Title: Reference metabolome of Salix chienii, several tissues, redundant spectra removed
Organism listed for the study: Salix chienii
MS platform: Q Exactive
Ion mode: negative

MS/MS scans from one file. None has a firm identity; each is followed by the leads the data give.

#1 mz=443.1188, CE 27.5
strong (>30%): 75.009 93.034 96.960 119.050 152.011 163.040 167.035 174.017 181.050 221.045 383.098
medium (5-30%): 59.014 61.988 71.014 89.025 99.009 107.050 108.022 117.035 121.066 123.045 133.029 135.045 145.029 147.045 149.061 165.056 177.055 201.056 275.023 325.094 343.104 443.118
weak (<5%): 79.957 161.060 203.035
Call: Neutral losses: C2H4O2 to 383.098. Ion formula probably C19H23O12-.

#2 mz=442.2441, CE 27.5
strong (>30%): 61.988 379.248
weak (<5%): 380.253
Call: Formula candidates: C22H36NO8-, score 0.82. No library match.

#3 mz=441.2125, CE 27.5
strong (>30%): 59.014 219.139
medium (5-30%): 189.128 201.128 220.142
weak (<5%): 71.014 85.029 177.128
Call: Main product ions: 219.139 C14H19O2-, 59.014 C2H3O2-. Ion formula probably C22H33O9-.

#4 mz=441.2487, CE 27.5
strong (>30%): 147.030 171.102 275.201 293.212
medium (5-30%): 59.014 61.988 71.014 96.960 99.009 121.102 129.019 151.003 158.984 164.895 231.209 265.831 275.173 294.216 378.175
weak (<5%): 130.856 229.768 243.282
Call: Ion formula probably C23H37O8-.

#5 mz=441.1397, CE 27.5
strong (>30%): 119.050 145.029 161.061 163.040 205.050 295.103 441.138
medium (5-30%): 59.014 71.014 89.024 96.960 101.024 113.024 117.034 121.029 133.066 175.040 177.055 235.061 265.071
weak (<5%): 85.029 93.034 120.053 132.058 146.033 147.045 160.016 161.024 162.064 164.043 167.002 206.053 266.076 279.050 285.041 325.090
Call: Neutral losses: C12H20O10 to 117.034. Small ions: 113.024 C5H5O3-, 101.024 C4H5O3-, 89.024 C3H5O3-, 71.014 C3H3O2-, 59.014 C2H3O2-. Formula candidates: C14H26N4O10P-, score 0.08. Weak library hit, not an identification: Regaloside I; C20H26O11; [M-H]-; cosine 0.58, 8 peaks.

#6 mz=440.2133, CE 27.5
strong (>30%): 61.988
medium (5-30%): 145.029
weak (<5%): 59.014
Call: Formula candidates: C18H34NO11-, score 0.90. Under C18H34NO11-: fragments: 145.029 C9H5O2-, 59.014 C2H3O2-. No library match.

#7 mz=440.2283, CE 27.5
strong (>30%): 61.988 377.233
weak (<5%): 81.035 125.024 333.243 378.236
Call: Ion formula probably C22H34NO8-.

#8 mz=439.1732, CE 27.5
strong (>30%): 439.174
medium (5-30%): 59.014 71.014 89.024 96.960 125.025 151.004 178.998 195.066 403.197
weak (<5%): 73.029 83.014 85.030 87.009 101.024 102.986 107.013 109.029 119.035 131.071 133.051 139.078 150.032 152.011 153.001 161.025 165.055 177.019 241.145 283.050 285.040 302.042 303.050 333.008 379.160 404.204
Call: Neutral losses: HCl to 403.197. Small ions: 125.025 C6H5O3-, 101.024 C4H5O3-, 89.024 C3H5O3-, 85.030 C4H5O2-, 83.014 C4H3O2-, 73.029 C3H5O2-, 71.014 C3H3O2-, 59.014 C2H3O2-. Formula: undetermined. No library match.

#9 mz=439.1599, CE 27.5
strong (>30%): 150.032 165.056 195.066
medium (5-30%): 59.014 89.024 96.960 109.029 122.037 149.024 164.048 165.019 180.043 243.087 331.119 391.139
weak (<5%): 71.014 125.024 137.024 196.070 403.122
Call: [M-H]- of C21H28O10; best candidate, uncertain: COc1cc(C(O)C(CO)Oc2c(OC)cc(C(O)C(O)CO)cc2OC)ccc1O.
Possible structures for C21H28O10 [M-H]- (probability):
- COc1cc(C(O)C(CO)Oc2c(OC)cc(C(O)C(O)CO)cc2OC)ccc1O, p=0.64
- other, p=0.36

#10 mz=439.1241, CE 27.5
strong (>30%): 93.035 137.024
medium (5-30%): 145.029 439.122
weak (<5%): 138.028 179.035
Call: Fragment formulas: 145.029 C9H5O2-, 137.024 C7H5O3-, 93.035 C6H5O-. C20H23O11-; most likely C20H24O11 as [M-H]-. No structure assigned.

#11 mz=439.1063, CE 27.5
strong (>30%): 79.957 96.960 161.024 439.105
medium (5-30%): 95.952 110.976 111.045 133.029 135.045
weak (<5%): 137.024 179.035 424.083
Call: Peaks explained: 161.024 C9H5O3-, 96.960 HO4S-. C20H23O9S-; most likely C20H24O9S as [M-H]-. No structure assigned.
Possible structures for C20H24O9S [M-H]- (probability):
- COc1cc(CC2COC(c3ccc(O)c(OC)c3)C2COS(=O)(=O)O)ccc1O (in silico), p=0.13
- COc1cc(C2c3cc(O)c(OC)cc3CC(CO)C2COS(=O)(=O)O)ccc1O, p=0.05
- other, p=0.82

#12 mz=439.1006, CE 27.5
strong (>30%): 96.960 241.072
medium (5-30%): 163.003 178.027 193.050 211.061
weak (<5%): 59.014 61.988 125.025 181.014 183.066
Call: Ion formula probably C17H24ClO11-. Much of the strong signal is not assigned to this ion.

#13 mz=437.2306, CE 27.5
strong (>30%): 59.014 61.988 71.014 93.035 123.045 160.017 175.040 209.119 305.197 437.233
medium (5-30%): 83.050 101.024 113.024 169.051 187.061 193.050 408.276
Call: Small ions: 113.024 C5H5O3-, 101.024 C4H5O3-, 83.050 C5H7O-, 71.014 C3H3O2-, 59.014 C2H3O2-. Formula candidates: C22H33N2O7-, score 0.19. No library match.

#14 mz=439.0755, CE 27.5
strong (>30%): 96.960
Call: Formula candidates: C17H19N4O6S2-, score 0.48. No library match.

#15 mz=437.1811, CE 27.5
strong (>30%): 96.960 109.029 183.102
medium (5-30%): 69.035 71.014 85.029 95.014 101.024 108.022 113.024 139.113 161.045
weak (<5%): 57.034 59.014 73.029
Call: Assigned ions: 183.102 C10H15O3-, 161.045 C6H9O5-, 139.113 C9H15O-, 109.029 C6H5O2-, 85.029 C4H5O2-, 71.014 C3H3O2-. C22H29O9-; most likely C22H30O9 as [M-H]-. No structure assigned.

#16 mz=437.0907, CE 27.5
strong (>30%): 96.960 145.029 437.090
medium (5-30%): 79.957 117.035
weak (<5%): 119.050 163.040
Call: Formula candidates: C20H21O9S-, score 0.69; C12H25N2O11S2-, score 0.28. Top candidate: [M-H]- of C20H22O9S. Under C20H21O9S-: peaks explained: 145.029 C9H5O2-, 117.035 C8H5O-, 96.960 HO4S-. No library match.
